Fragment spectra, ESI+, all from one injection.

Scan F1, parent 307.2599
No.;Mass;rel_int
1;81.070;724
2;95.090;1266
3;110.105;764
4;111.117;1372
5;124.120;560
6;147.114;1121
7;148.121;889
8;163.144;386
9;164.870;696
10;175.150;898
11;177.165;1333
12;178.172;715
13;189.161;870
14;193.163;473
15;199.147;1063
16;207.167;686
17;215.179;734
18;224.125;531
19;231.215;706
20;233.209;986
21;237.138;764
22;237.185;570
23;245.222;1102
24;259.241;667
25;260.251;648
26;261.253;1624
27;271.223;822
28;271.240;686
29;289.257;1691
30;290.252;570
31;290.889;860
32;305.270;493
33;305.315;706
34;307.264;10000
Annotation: The ion is C20H35O2+. A better scan would help confirm this. Observed at 452 s.

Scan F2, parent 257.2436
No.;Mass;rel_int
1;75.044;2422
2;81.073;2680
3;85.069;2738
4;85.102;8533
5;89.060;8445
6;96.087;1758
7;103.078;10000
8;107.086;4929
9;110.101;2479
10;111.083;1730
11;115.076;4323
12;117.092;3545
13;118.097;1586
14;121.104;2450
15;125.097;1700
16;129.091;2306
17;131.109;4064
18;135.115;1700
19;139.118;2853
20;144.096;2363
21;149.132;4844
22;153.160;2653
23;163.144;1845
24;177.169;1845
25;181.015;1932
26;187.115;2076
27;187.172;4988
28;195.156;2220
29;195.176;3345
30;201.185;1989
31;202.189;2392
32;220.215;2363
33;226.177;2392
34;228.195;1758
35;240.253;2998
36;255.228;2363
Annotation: Unknown. Observed at 458 s.

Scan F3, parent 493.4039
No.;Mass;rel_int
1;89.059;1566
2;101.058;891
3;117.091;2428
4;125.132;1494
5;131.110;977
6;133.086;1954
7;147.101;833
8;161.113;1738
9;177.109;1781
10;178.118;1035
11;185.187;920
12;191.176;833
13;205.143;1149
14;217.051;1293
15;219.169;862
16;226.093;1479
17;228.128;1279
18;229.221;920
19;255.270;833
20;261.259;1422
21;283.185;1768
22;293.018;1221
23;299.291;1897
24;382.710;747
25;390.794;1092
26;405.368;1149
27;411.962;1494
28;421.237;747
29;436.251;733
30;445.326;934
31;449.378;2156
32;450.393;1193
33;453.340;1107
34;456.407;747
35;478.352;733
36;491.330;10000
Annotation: The ion is C27H57O7+. A better scan would help confirm this. Much of the strong signal is not assigned to this ion. Observed at 462 s.

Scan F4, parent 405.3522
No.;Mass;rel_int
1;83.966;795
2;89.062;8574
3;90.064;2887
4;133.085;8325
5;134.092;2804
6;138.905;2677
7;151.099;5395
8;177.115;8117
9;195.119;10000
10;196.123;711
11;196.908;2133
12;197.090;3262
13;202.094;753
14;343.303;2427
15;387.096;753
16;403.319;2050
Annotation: Tentative composition C23H49O5+. A better scan would help confirm this. Observed at 464 s.

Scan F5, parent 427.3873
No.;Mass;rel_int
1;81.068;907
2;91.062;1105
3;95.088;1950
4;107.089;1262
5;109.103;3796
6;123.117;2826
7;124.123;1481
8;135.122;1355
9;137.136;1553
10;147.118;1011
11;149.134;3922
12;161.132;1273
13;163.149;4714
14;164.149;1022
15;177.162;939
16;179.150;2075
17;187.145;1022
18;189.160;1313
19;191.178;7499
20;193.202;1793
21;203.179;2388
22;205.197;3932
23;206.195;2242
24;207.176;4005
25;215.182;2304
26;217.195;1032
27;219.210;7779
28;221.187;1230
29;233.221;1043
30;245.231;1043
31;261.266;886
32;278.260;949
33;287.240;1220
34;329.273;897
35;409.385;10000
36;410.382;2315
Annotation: By mass alone: 163.149 C12H19+, 149.134 C11H17+, 123.117 C9H15+. Observed at 471 s.

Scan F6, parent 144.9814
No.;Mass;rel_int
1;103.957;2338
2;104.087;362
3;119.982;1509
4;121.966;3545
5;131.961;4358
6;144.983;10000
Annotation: Tentative composition C2H7ClO3P+. Much of the strong signal is not assigned to this ion. Observed at 474 s.

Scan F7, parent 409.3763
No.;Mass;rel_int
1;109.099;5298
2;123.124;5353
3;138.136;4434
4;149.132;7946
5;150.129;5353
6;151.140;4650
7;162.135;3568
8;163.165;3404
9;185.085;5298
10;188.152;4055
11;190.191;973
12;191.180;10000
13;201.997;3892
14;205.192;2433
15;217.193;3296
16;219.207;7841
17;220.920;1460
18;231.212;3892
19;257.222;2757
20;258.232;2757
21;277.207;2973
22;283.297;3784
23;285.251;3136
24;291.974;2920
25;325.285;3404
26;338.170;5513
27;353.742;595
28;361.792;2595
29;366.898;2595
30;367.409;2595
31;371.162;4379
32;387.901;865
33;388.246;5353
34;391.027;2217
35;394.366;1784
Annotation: Candidate ion formulas, none certain: C25H49N2O2+ (score 0.09, explains 52%). By mass alone: 150.129 C10H16N+. Observed at 480 s.

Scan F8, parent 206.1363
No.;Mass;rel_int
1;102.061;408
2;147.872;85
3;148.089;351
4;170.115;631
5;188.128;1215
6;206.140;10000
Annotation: Likely formula C9H19NO4 ([M+H]+, ion C9H20NO4+). Observed at 490 s.

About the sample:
Source: Homo sapiens
Mass spectrometer: maXis
Preparation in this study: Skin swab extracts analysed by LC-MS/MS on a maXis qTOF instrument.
Material: skin swab extract
Project: skin swabs
